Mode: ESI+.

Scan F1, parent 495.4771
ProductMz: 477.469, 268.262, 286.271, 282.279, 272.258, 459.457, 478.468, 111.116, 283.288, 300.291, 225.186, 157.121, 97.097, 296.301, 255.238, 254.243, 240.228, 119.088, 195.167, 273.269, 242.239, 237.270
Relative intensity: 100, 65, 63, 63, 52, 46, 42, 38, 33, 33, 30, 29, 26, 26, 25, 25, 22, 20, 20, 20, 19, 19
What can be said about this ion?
Best ion formula, uncertain: C32H63O3+. Some main peaks are unassigned, so the spectrum may be mixed. RT 9.9 min.

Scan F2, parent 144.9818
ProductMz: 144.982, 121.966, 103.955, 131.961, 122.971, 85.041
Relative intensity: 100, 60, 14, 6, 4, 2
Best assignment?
Best ion formula, uncertain: C5H2N2NaS+. This scan alone may not settle the call. RT 9.9 min.

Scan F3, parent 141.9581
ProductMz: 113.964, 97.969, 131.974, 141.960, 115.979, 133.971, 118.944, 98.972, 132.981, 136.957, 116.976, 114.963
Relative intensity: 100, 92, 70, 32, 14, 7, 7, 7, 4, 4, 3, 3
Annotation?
Reads as inorganic or metal-containing ion. RT 10.0 min.

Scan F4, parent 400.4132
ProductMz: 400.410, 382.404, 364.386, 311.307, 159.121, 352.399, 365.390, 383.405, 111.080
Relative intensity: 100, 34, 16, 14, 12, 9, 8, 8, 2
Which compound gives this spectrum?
Best ion formula, uncertain: C25H54NO2+. RT 9.9 min.

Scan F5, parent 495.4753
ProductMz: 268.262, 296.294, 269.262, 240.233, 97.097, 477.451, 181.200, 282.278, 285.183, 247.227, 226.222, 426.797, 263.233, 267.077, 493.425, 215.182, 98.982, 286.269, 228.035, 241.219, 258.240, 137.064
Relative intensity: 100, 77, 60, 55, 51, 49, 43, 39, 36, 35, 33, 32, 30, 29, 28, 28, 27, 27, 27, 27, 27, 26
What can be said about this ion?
Best ion formula, uncertain: C32H63O3+. Some main peaks are unassigned, so the spectrum may be mixed. RT 9.9 min.

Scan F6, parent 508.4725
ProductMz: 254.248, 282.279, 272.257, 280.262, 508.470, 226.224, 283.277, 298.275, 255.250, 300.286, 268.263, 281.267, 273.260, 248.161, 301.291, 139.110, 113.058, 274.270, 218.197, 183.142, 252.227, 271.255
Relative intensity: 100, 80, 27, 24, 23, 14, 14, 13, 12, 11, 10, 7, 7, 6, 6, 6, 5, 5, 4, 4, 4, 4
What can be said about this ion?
Best ion formula, uncertain: C32H62NO3+. This scan alone may not settle the call. RT 9.9 min.
Peak assignments: 508.470 C32H62NO3+ (precursor) | 298.275 C18H36NO2+ | 282.279 C18H36NO+ | 280.262 C18H34NO+ | 272.257 C16H34NO2+ | 268.263 C17H34NO+ | 254.248 C16H32NO+ | 139.110 C9H15O+ | 113.058 C6H9O2+

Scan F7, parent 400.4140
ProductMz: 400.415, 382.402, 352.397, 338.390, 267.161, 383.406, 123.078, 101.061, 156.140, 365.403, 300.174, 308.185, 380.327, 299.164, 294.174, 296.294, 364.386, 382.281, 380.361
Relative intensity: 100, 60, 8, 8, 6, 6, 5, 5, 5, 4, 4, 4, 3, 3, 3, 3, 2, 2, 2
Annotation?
Best ion formula, uncertain: C25H54NO2+. RT 9.9 min.
Peak assignments: 400.415 C25H54NO2+ (precursor) | 382.402 C25H52NO+ loss of H2O | 101.061 C5H9O2+
Candidates for C25H53NO2 [M+H]+, with the chance of each: 12% 2-(methylamino)tetracosane-1,1-diol, CCCCCCCCCCCCCCCCCCCCCCC(NC)C(O)O | 3% 22-(3-hydroxypropylamino)docosan-1-ol, OCCCCCCCCCCCCCCCCCCCCCCNCCCO | 85% not listed

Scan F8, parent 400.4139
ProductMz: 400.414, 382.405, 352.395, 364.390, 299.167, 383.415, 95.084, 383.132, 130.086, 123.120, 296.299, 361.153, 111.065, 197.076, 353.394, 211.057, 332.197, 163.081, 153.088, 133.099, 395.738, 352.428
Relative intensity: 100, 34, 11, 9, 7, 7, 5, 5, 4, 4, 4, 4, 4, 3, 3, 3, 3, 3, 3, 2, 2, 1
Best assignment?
Best ion formula, uncertain: C25H54NO2+. RT 9.9 min.
Peak assignments: 400.414 C25H54NO2+ (precursor) | 382.405 C25H52NO+ loss of H2O | 364.390 C25H50N+ loss of 2 H2O | 352.395 C24H50N+ loss of CH4O2 | 95.084 C7H11+

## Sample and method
Source: Homo sapiens
Instrument: maXis
Preparation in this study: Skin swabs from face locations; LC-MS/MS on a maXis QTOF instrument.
Sample: material: facial skin swab; time: day 1, 8 hours after first use; treatment: Colgate facial cleanser
Study: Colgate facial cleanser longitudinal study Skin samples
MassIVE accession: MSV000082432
